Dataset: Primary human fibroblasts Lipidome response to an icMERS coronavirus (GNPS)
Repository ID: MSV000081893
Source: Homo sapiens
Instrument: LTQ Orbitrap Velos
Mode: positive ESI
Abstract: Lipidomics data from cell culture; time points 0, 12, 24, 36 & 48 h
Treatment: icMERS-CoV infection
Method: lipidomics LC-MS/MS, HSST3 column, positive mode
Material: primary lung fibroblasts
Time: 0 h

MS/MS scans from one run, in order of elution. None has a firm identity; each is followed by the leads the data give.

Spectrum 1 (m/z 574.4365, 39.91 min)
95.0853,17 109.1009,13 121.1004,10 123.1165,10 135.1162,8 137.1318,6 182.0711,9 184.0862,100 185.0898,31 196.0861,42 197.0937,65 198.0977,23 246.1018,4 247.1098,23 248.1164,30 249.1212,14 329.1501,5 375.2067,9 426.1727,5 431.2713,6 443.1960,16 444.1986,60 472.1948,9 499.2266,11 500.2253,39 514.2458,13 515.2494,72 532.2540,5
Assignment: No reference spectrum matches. No formula scored well. Low-mass fragments fit 137.1318 C10H17+, 135.1162 C10H15+, 123.1165 C9H15+, 121.1004 C9H13+, 109.1009 C8H13+, 95.0853 C7H11+.

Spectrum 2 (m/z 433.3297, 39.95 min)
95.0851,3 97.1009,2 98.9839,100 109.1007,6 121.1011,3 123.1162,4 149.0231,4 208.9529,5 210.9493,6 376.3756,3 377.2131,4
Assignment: Tentative composition C27H45O4+. A better scan would help confirm this. Some main peaks are unassigned, so the spectrum may be mixed.

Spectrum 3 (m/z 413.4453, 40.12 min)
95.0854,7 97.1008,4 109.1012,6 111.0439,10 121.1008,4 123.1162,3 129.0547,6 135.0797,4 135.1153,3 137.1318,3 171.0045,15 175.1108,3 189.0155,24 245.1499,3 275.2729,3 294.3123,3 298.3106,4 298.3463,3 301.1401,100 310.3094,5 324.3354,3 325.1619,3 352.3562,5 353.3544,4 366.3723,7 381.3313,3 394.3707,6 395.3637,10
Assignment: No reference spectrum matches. No formula scored well. Low-mass fragments fit 129.0547 C6H9O3+, 111.0439 C6H7O2+, 109.1012 C8H13+, 95.0854 C7H11+.

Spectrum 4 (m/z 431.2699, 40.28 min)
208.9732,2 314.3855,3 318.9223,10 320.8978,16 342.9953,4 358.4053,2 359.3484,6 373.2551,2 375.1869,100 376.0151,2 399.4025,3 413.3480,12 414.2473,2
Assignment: Tentative composition C28H35N2O2+. A better scan would help confirm this. Some main peaks are unassigned, so the spectrum may be mixed.

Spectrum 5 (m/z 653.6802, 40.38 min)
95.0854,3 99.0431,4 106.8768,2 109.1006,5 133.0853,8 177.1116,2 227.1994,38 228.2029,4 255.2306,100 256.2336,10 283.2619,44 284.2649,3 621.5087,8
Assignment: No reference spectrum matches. Tentative formulas, best first: C43H89O3+, score 0.60. If right, neutral C43H88O3, [M+H]+. Under C43H89O3+: fragment formulas: 283.2619 C18H35O2+, 255.2306 C16H31O2+, 227.1994 C14H27O2+, 109.1006 C8H13+.

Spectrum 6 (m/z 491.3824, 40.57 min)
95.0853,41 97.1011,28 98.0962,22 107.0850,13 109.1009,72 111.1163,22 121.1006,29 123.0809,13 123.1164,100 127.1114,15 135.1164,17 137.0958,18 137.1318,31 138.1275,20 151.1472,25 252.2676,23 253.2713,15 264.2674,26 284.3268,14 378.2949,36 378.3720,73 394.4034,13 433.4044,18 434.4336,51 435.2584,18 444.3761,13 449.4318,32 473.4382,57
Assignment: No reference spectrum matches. Tentative formulas, best first: C29H51N2O4+, score 0.32. Low-mass fragments fit 151.1472 C11H19+, 138.1275 C9H16N+, 137.1318 C10H17+, 137.0958 C9H13O+, 135.1164 C10H15+, 127.1114 C8H15O+, 123.1164 C9H15+, 121.1006 C9H13+, 111.1163 C8H15+, 109.1009 C8H13+, 107.0850 C8H11+, 98.0962 C6H12N+, 97.1011 C7H13+, 95.0853 C7H11+.

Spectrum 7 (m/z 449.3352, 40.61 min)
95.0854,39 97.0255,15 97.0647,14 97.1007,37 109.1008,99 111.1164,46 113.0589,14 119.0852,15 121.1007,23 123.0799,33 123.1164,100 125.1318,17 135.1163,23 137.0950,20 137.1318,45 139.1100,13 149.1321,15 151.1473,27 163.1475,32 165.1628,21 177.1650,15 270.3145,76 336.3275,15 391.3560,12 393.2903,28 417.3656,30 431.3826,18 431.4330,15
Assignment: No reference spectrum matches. Tentative formulas, best first: C26H45N2O4+, score 0.77. If right, neutral C26H44N2O4, [M+H]+. Under C26H45N2O4+: assigned ions: 270.3145 C18H40N+, 165.1628 C12H21+, 163.1475 C12H19+, 151.1473 C11H19+, 149.1321 C11H17+, 137.1318 C10H17+, 137.0950 C9H13O+, 135.1163 C10H15+, 125.1318 C9H17+, 123.1164 C9H15+, 123.0799 C8H11O+, 121.1007 C9H13+, 119.0852 C9H11+, 113.0589 C6H9O2+, 111.1164 C8H15+, 109.1008 C8H13+, 97.1007 C7H13+, 97.0647 C6H9O+, 95.0854 C7H11+.

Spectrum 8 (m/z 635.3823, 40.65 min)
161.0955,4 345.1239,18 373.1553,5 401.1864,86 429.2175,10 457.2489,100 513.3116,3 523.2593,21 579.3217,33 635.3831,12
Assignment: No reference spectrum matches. Tentative formulas, best first: C39H56O5P+, score 0.25. Losses from the precursor: C4H8 to 579.3217.

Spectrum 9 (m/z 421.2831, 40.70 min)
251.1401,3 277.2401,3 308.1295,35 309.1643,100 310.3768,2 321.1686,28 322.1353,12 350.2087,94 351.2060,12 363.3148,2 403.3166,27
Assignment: The ion is C27H37N2O2+. A better scan would help confirm this.

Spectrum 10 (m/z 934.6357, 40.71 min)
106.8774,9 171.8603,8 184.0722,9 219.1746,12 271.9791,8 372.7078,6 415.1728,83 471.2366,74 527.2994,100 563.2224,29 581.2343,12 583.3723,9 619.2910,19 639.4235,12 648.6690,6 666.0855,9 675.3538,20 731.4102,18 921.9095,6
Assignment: [M+NH4]+ of C56H84O10; a weak lead is CC(C)(C)c1cc(CCC(=O)OCC(CO)(COC(=O)CCc2cc(C(C)(C)C)c(O)c(C(C)(C)C)c2)COC(=O)CCc2cc(C(C)(C)C)c(O)c(C(C)(C)C)c2)cc(C(C)(C)C)c1O or something close to it.
Candidates for C56H84O10 [M+NH4]+, with the chance of each: CC(C)(C)c1cc(CCC(=O)OCC(CO)(COC(=O)CCc2cc(C(C)(C)C)c(O)c(C(C)(C)C)c2)COC(=O)CCc2cc(C(C)(C)C)c(O)c(C(C)(C)C)c2)cc(C(C)(C)C)c1O, p=0.40; not listed, p=0.60
Assigned peaks: 219.1746 C15H23O+; 415.1728 C23H27O7+; 471.2366 C27H35O7+; 527.2994 C31H43O7+; 581.2343 C32H37O10+; 639.4235 C39H59O7+

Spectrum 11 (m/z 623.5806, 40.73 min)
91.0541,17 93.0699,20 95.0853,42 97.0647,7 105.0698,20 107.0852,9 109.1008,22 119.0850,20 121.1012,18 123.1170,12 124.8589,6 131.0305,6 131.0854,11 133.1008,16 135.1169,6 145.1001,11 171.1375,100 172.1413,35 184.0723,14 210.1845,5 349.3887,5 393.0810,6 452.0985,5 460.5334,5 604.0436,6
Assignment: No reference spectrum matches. No formula scored well. Low-mass fragments fit 171.1375 C10H19O2+, 145.1001 C11H13+, 135.1169 C10H15+, 133.1008 C10H13+, 131.0854 C10H11+, 123.1170 C9H15+, 121.1012 C9H13+, 119.0850 C9H11+, 109.1008 C8H13+, 107.0852 C8H11+, 105.0698 C8H9+, 97.0647 C6H9O+, 95.0853 C7H11+, 93.0699 C7H9+, 91.0541 C7H7+. Commonly read as 91.0541 (benzyl or tropylium), though other structures fit.

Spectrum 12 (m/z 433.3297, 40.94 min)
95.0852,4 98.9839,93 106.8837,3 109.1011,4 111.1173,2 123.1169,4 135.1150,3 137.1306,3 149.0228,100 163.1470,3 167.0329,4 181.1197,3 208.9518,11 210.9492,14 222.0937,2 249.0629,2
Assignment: Tentative composition C27H45O4+.

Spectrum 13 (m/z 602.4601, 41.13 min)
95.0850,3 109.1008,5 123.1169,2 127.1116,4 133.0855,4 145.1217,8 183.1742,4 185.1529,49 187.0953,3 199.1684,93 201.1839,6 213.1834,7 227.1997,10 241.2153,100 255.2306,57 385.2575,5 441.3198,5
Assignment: Tentative composition C33H64NO8+.
Assigned peaks: 109.1008 C8H13+; 127.1116 C8H15O+; 145.1217 C8H17O2+; 185.1529 C11H21O2+; 199.1684 C12H23O2+; 201.1839 C12H25O2+; 213.1834 C13H25O2+; 227.1997 C14H27O2+; 241.2153 C15H29O2+; 255.2306 C16H31O2+; 385.2575 C21H37O6+; 441.3198 C25H45O6+

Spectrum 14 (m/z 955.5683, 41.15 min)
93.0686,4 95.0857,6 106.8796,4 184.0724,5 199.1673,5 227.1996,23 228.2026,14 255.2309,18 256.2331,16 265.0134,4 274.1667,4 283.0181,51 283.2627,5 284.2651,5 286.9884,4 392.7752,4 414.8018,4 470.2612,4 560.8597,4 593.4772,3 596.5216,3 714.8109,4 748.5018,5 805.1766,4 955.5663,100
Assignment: Tentative composition C56H84KO10+. Another ion of the same compound would help confirm this.

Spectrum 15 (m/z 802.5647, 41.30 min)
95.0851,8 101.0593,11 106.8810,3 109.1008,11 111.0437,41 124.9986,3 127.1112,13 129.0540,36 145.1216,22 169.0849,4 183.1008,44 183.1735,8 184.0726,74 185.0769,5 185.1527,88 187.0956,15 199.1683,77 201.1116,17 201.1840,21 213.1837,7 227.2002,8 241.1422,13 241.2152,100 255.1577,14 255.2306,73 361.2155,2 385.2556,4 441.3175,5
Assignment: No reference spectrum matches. No formula scored well. Low-mass fragments fit 129.0540 C6H9O3+, 127.1112 C8H15O+, 111.0437 C6H7O2+, 109.1008 C8H13+, 101.0593 C5H9O2+, 95.0851 C7H11+.

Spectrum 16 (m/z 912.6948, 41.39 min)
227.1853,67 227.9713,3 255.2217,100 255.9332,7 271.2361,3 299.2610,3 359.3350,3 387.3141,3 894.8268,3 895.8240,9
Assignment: The ion is C48H98NO14+. A better scan would help confirm this.

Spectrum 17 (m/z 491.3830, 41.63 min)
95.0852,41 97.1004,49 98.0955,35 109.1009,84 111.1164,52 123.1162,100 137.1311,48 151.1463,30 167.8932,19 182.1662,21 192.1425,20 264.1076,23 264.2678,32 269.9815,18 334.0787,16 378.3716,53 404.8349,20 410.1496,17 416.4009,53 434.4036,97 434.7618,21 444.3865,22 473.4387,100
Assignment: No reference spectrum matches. No formula scored well. Low-mass fragments fit 123.1162 C9H15+, 111.1164 C8H15+, 109.1009 C8H13+, 98.0955 C6H12N+, 97.1004 C7H13+, 95.0852 C7H11+.

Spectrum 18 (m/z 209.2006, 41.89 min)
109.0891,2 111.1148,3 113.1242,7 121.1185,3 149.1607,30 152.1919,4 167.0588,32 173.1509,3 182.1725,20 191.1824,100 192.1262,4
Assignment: The ion is C13H25N2+. A better scan would help confirm this. Some main peaks are unassigned, so the spectrum may be mixed.

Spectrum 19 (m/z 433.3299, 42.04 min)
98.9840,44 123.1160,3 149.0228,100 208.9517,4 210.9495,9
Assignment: Tentative composition C27H45O4+.
Candidates for C27H44O4 [M+H]+, with the chance of each: 2-O-decyl 1-O-nonyl benzene-1,2-dicarboxylate, CCCCCCCCCCOC(=O)c1ccccc1C(=O)OCCCCCCCCC, p=0.16; not listed, p=0.84
Assigned peaks: 149.0228 C8H5O3+
